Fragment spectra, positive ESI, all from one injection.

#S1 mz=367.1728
- High (over 50%): 367.172 [precursor]
- Mid (10 to 50%): 309.167 [C15H26NaO5+ (C2H2O2 lost)]
- Low (up to 10%): 96.942	154.134	309.134	349.162 [C17H26NaO6+ (H2O lost)]
Ion formula probably C17H28NaO7+. RT 2.4 min.
Possible structures for C17H28O7 [M+Na]+ (probability): 0.37 Monic acid A, CC(=CC(=O)O)CC1OCC(CC2OC2C(C)C(C)O)C(O)C1O | 0.63 other

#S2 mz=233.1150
- High (over 50%): 233.115 [precursor]
- Mid (10 to 50%): 145.101 [C11H13+ (CH5NaO3 lost)]	173.133	175.112 [C12H15O+ (H3NaO2 lost)]
- Low (up to 10%): 95.085 [C7H11+]	105.070 [C8H9+]	119.085 [C9H11+]	131.085 [C10H11+]	133.101 [C10H13+]	135.081 [C9H11O+ (C3H7NaO2 lost)]	147.080 [C10H11O+ (C2H7NaO2 lost)]	147.117 [C11H15+ (CH3NaO3 lost)]	149.096 [C10H13O+ (C2H5NaO2 lost)]	157.101 [C12H13+ (H5NaO3 lost)]	159.117 [C12H15+ (H3NaO3 lost)]	173.096 [C12H13O+ (H5NaO2 lost)]	187.148	215.144
C12H18NaO3+; most likely C12H18O3 as [M+Na]+. No structure assigned. RT 3.2 min.

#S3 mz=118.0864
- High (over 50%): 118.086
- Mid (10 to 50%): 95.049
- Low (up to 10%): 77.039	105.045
Ion formula probably C5H12NO2+. RT 4.0 min.

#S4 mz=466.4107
- High (over 50%): 89.060
- Mid (10 to 50%): 85.101 [C6H13+]	133.086	239.150 [C10H23O6+]	449.384 [C25H53O6+ (NH3 lost)]
- Low (up to 10%): 83.086	91.082	111.116	177.112	226.839	397.705
[M+NH4]+ of C25H52O6; a weak lead is CCCCCCCCCCCCCCCOCCOCCOCCOCCOCCO or something close to it. Likely class: Organooxygen compounds. RT 7.4 min.
Possible structures for C25H52O6 [M+NH4]+ (probability): 0.53 CCCCCCCCCCCCCCCOCCOCCOCCOCCOCCO | 0.47 other

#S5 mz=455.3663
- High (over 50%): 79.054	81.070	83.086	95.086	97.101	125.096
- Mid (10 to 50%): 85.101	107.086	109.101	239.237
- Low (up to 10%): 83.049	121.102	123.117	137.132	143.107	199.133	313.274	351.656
Candidate ion formulas, none certain: C26H51N2O2S+ 0.12. By mass alone: 143.107 C8H15O2+, 137.132 C10H17+, 125.096 C8H13O+, 123.117 C9H15+, 109.101 C8H13+, 107.086 C8H11+, 97.101 C7H13+, 95.086 C7H11+, 85.101 C6H13+, 83.086 C6H11+, 83.049 C5H7O+, 81.070 C6H9+, 79.054 C6H7+. RT 7.8 min.

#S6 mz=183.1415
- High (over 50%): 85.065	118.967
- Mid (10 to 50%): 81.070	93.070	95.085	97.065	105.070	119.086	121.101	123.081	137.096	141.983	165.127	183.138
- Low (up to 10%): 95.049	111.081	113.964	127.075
Not annotated. RT 7.9 min.

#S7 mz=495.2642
- High (over 50%): 327.078 [C18H16O4P+]	439.203 [C26H32O4P+ (C4H8 lost)]	495.266 [precursor]
- Mid (10 to 50%): 383.141 [C22H24O4P+]
- Low (up to 10%): 90.082	113.843	205.758	293.027	367.676	369.125 [C21H22O4P+]	387.313	395.056	453.213
C30H40O4P+; most likely C30H39O4P as [M+H]+. No structure assigned. RT 8.3 min.
Possible structures for C30H39O4P [M+H]+ (probability): 0.23 tris(4-tert-butylphenyl) phosphate, CC(C)(C)c1ccc(OP(=O)(Oc2ccc(C(C)(C)C)cc2)Oc2ccc(C(C)(C)C)cc2)cc1 | 0.08 Tris(tert-butylphenyl) phosphate, CC(C)(C)c1ccccc1OP(=O)(Oc1ccccc1C(C)(C)C)Oc1ccccc1C(C)(C)C | 0.69 other

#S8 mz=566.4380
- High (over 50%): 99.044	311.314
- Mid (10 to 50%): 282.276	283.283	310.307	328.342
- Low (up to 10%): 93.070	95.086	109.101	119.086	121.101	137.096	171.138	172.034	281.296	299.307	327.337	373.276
By mass alone: 171.138 C10H19O2+, 137.096 C9H13O+, 121.101 C9H13+, 119.086 C9H11+, 109.101 C8H13+, 99.044 C5H7O2+, 95.086 C7H11+, 93.070 C7H9+. RT 8.7 min.

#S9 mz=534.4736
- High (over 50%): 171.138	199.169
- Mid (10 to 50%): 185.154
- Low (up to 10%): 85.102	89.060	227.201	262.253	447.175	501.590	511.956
Candidate ion formulas, none certain: C30H64NO6+ 0.70. The first would be C30H60O6 as [M+NH4]+. If C30H64NO6+: fragments: 227.201 C14H27O2+, 199.169 C12H23O2+, 185.154 C11H21O2+, 171.138 C10H19O2+. RT 8.9 min.

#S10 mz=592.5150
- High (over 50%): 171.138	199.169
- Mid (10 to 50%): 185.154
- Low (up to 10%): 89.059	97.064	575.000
Candidate ion formulas, none certain: C33H70NO7+ 0.90. If C33H70NO7+: peaks explained: 199.169 C12H23O2+, 185.154 C11H21O2+, 171.138 C10H19O2+, 97.064 C6H9O+. RT 9.0 min.

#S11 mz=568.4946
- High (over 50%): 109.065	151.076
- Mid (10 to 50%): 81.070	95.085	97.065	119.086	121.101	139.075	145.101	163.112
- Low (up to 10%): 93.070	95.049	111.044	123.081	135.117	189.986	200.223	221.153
Candidate ion formulas, none certain: C34H66NO5+ 0.68. The first would be C34H62O5 as [M+NH4]+. If C34H66NO5+: fragment formulas: 221.153 C14H21O2+, 163.112 C11H15O+, 151.076 C9H11O2+, 145.101 C11H13+, 139.075 C8H11O2+, 135.117 C10H15+, 123.081 C8H11O+, 121.101 C9H13+, 119.086 C9H11+, 111.044 C6H7O2+, 109.065 C7H9O+, 97.065 C6H9O+, 95.085 C7H11+, 95.049 C6H7O+, 93.070 C7H9+, 81.070 C6H9+. RT 9.0 min.

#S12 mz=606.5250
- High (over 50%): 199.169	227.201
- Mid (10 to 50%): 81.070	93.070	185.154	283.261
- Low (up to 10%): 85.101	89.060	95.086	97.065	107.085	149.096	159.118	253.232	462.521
Candidate ion formulas, none certain: C41H68NO2+ 0.88. If C41H68NO2+: peaks explained: 227.201 C14H27O2+, 199.169 C12H23O2+, 185.154 C11H21O2+, 159.118 C12H15+, 149.096 C10H13O+, 107.085 C8H11+, 97.065 C6H9O+, 95.086 C7H11+, 93.070 C7H9+, 85.101 C6H13+, 81.070 C6H9+. RT 9.2 min.

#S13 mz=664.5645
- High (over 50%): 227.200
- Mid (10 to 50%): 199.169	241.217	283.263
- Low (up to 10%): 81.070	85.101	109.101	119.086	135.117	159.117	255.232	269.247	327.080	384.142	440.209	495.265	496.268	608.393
Candidate ion formulas, none certain: C37H79NO6P+ 0.43; C44H74NO3+ 0.17. By mass alone: 85.101 C6H13+. RT 9.4 min.

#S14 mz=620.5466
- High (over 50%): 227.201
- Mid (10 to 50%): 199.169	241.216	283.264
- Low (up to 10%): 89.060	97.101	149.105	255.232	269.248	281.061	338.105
Candidate ion formulas, none certain: C35H74NO7+ 0.79. If C35H74NO7+: fragment formulas: 283.264 C18H35O2+, 255.232 C16H31O2+, 241.216 C15H29O2+, 227.201 C14H27O2+, 199.169 C12H23O2+. RT 9.4 min.

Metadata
Species named by the depositors: Homo sapiens
Mass spectrometer: Q Exactive
Setting: house
Material: surface swab
Extract: ethanol
Title: Homechem LCMS data
